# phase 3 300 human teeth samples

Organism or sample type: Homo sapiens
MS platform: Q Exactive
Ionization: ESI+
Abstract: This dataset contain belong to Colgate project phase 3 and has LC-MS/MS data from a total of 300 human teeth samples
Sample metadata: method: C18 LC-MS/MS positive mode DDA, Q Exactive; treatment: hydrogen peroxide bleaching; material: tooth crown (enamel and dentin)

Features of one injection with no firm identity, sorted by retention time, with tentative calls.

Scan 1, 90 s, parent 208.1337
strong (>30%): 70.0655 [C4H8N+]
medium (5-30%): 88.0759 [C4H10NO+] 163.0867 163.1232 165.1025 176.0822 190.1222 [C12H16NO+] 191.0821 191.1181 208.1311
weak (<5%): 93.0447 148.0764 149.0710 192.1387
Ion formula probably C12H18NO2+.

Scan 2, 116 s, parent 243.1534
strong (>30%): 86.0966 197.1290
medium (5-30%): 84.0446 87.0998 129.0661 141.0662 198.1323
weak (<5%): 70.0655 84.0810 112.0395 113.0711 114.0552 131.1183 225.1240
Composition C11H20N3O3+; not identified further. Likely class: Carboxylic acids and derivatives. What was isolated is the M+1 isotope of that ion.

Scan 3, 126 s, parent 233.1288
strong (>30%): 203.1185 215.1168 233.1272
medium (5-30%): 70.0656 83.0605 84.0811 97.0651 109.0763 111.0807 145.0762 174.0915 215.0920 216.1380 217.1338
Mass differences fit CH2O to 203.1185. By mass alone: 145.0762 C9H9N2+, 111.0807 C7H11O+, 109.0763 C6H9N2+, 97.0651 C6H9O+, 84.0811 C5H10N+, 83.0605 C4H7N2+, 70.0656 C4H8N+. Formula: undetermined. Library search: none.

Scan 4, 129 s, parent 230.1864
strong (>30%): 72.0812 [C4H10N+] 86.0967 [C5H12N+] 129.1025 [C6H13N2O+] 185.1653 [C10H21N2O+] 202.0864 214.0861
medium (5-30%): 70.0655 [C4H8N+] 74.0969 [C4H12N+] 84.0809 [C5H10N+] 107.0494 [C7H7O+] 120.0814 [C8H10N+] 123.0808 [C8H11O+] 155.0705 213.1025
Likely formula C11H23N3O2 ([M+H]+, ion C11H24N3O2+). Likely class: Carboxylic acids and derivatives. A better scan would help confirm this.

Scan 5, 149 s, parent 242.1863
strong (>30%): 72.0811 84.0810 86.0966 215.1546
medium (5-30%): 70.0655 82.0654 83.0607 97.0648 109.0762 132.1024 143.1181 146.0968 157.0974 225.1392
By mass alone: 157.0974 C7H13N2O2+, 143.1181 C7H15N2O+, 132.1024 C6H14NO2+, 109.0762 C6H9N2+, 97.0648 C6H9O+, 86.0966 C5H12N+, 84.0810 C5H10N+, 83.0607 C4H7N2+, 82.0654 C5H8N+, 72.0811 C4H10N+, 70.0655 C4H8N+. Formula: undetermined. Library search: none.

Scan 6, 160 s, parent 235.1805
strong (>30%): 235.1807 [C14H23N2O+ (precursor)]
medium (5-30%): 70.0656 [C4H8N+] 84.0810 [C5H10N+] 137.0712 [C7H9N2O+] 138.0919 [C8H12NO+] 148.0758 [C9H10NO+] 191.1188 [C11H15N2O+] 192.1390 [C12H18NO+] 193.1335 [C11H17N2O+] 204.1379 [C13H18NO+] 217.1329 218.1172 218.1536 [C14H20NO+] 219.1129
Likely formula C14H22N2O ([M+H]+, ion C14H23N2O+).
